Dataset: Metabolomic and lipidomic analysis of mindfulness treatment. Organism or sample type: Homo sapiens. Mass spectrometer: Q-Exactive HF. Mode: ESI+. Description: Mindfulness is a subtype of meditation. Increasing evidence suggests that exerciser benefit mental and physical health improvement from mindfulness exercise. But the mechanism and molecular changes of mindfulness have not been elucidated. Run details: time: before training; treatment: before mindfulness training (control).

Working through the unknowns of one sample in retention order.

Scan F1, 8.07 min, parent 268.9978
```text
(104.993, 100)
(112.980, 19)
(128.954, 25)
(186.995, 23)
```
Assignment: Probably not a sample metabolite as such: salt cluster ion, C6H9O6Na4+.

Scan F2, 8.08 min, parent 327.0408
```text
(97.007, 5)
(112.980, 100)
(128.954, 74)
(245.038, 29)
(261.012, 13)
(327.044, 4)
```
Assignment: Likely inorganic or metal-containing ion.

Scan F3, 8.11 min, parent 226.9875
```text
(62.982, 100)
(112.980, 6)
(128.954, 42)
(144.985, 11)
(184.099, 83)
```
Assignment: Likely inorganic or metal-containing ion.

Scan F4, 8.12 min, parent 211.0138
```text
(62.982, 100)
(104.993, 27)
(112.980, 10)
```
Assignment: Likely inorganic or metal-containing ion.

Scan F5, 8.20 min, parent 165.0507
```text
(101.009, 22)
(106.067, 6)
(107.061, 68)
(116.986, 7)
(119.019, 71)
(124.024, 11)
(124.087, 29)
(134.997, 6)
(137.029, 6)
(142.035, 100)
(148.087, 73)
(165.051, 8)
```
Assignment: Probably not a sample metabolite as such: magnesium adduct ion, MgC6H9N2O2+.

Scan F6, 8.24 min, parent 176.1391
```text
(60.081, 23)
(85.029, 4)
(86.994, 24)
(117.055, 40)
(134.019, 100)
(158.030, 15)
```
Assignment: Fragments with one fitting formula: 60.081 C3H10N+.

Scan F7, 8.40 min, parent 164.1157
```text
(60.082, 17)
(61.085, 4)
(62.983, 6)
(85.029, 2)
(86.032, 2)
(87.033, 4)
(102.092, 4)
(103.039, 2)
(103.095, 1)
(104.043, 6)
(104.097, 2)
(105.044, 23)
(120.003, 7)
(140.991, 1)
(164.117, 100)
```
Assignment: Neutral losses: C3H9N to 105.044. Fragments with one fitting formula: 102.092 C5H12NO+, 60.082 C3H10N+.

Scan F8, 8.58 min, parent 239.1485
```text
(89.060, 100) C4H9O2+ loss of C6H14O4
(133.086, 31) C6H13O3+ loss of C4H10O3
(209.180, 13)
(209.200, 10)
```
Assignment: Tentatively pentaethylene glycol, OCCOCCOCCOCCOCCO (C10H22O6, [M+H]+).
Chance of each structure for C10H22O6 [M+H]+: pentaethylene glycol, OCCOCCOCCOCCOCCO (65%); not listed (35%)

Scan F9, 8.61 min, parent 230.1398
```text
(62.983, 3)
(124.087, 12) C6H10N3+ loss of C6H6N2
(148.087, 3) C8H10N3+ loss of C4H6N2
(189.112, 3)
(209.870, 7)
(230.139, 100) C12H16N5+ precursor
```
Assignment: Best ion formula, uncertain: C12H16N5+.

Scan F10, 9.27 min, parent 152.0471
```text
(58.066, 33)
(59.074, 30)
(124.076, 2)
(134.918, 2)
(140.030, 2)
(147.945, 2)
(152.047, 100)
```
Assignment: Ranked ion formulas (unconfirmed): C4H11NO3P+, score 0.16. Fragments with one fitting formula: 58.066 C3H8N+.

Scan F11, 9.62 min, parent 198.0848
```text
(95.061, 9) C5H7N2+ loss of CH6NNaO3
(138.053, 56) C5H9NNaO2+ loss of CH4N2O
(153.063, 58) C5H10N2NaO2+ loss of CH3NO
(155.079, 11) C5H12N2NaO2+ loss of HNCO
(180.150, 5)
(181.058, 35)
(198.085, 100) C6H13N3NaO3+ precursor
```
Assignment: Likely Citrulline, NC(=O)NCCCC(N)C(=O)O (C6H13N3O3, [M+Na]+). Class: Carboxylic acids and derivatives.
Chance of each structure for C6H13N3O3 [M+Na]+: Citrulline, NC(=O)NCCCC(N)C(=O)O (88%); not listed (12%)

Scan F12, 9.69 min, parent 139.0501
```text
(93.045, 20) C5H5N2+ loss of CH2O2
(95.061, 14) C5H7N2+ loss of CO2
(97.076, 5)
(121.040, 100) C6H5N2O+ loss of H2O
(121.076, 5)
(139.050, 48) C6H7N2O2+ precursor
```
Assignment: Likely Urocanic acid, O=C(O)C=Cc1cnc[nH]1 or a close isomer (C6H6N2O2, [M+H]+). Class: Azoles.
Chance of each structure for C6H6N2O2 [M+H]+: Urocanic acid, O=C(O)C=Cc1cnc[nH]1 (40%); not listed (60%)

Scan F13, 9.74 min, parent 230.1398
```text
(65.912, 1)
(99.950, 1)
(107.060, 2) C6H7N2+ loss of C6H9N3
(120.115, 2)
(124.087, 11) C6H10N3+ loss of C6H6N2
(149.082, 3) C7H9N4+ loss of C5H7N
(189.113, 2) C10H13N4+ loss of C2H3N
(230.140, 100) C12H16N5+ precursor
```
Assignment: Best ion formula, uncertain: C12H16N5+.

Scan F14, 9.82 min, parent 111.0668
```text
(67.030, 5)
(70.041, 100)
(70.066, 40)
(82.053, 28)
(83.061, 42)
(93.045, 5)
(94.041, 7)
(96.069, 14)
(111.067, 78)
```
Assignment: Composition C4H7N4+; not identified further.

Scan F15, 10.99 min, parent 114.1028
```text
(71.061, 100) C3H7N2+ loss of C2H5N
(73.047, 5)
(91.058, 7)
(114.103, 27) C5H12N3+ precursor
```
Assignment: Best ion formula, uncertain: C5H12N3+.

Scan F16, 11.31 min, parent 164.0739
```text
(56.050, 31) C3H6N+ loss of C3H8O2S
(74.024, 9) C2H4NO2+ loss of C4H10S
(74.061, 19) C3H8NO+ loss of C3H6OS
(94.066, 6) C6H8N+ loss of H6O2S
(102.055, 100) C4H8NO2+ (*CCC(N)C(=O)O)
(140.991, 37)
```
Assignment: Likely S-methylmethionine, C[S+](C)CCC(N)C(=O)O (C6H14NO2S, [M]+). Class: Carboxylic acids and derivatives.
Chance of each structure for C6H14NO2S [M]+: S-methylmethionine, C[S+](C)CCC(N)C(=O)O (90%); not listed (10%)

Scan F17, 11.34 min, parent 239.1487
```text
(89.060, 100) C4H9O2+ loss of C6H14O4
(133.086, 39) C6H13O3+ loss of C4H10O3
(207.798, 6)
(207.818, 32)
```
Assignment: Tentatively pentaethylene glycol, OCCOCCOCCOCCOCCO (C10H22O6, [M+H]+). Class: Organooxygen compounds.
Chance of each structure for C10H22O6 [M+H]+: pentaethylene glycol, OCCOCCOCCOCCOCCO (65%); not listed (35%)

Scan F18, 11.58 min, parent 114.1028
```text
(71.061, 100) C3H7N2+ loss of C2H5N
(73.048, 6)
(91.058, 8)
(114.103, 28) C5H12N3+ precursor
```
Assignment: Best ion formula, uncertain: C5H12N3+.

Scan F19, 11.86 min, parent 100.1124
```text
(55.055, 48) C4H7+ loss of C2H7N
(56.050, 7) C3H6N+ loss of C3H8
(57.045, 9)
(70.993, 6)
(72.045, 7)
(83.025, 10)
(83.061, 11)
(83.086, 100) C6H11+ loss of NH3
(100.112, 14) C6H14N+ precursor
```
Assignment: Best ion formula, uncertain: C6H14N+. Class: Organonitrogen compounds.

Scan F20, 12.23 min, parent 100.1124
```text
(55.055, 52) C4H7+ loss of C2H7N
(56.050, 8) C3H6N+ loss of C3H8
(57.046, 9)
(58.030, 6)
(70.902, 6)
(83.025, 8)
(83.061, 11)
(83.086, 100) C6H11+ loss of NH3
(100.113, 11) C6H14N+ precursor
```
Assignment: Best ion formula, uncertain: C6H14N+. Class: Organonitrogen compounds.

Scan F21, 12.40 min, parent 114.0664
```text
(58.923, 6)
(71.061, 100) C3H7N2+ loss of HNCO
(72.081, 6)
(73.047, 10)
(91.058, 9)
(96.081, 6)
(114.066, 62) C4H8N3O+ precursor
```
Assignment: Best ion formula, uncertain: C4H8N3O+. The call may need more than this one scan.
Chance of each structure: Creatine, CN(CC(=O)O)C(=N)N as [M+H-H2O]+ (21%); Creatinine, CN1CC(=O)NC1=N as [M+H]+ (9%); not listed (70%)

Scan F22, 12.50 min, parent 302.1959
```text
(102.092, 100) C5H12NO+
(123.117, 25) C9H15+ loss of C6H13NO5
(241.900, 4)
(302.196, 67) C15H28NO5+ precursor
```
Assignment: Likely formula C15H27NO5 ([M+H]+, ion C15H28NO5+).
Chance of each structure for C15H27NO5 [M+H]+: CC1(C)CC(OC(=O)CCC(=O)O)CC(C)(C)N1CCO (21%); CCON1C(C)(C)CC(OC(=O)CCC(=O)O)CC1(C)C (7%); not listed (72%)

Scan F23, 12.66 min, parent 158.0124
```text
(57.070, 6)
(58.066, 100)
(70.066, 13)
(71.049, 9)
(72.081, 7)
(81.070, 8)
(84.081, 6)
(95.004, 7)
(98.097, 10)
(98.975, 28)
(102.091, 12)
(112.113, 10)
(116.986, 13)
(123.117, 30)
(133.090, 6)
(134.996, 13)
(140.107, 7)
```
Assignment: Unknown.

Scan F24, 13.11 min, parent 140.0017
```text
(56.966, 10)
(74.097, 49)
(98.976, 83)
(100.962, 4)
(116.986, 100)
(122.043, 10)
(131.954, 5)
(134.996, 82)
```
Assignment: Likely inorganic or metal-containing ion.

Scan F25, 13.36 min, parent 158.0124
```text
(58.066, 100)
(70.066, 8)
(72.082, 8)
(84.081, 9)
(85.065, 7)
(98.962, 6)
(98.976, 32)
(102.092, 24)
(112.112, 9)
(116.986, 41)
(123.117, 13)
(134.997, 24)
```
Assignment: No confident match or formula.
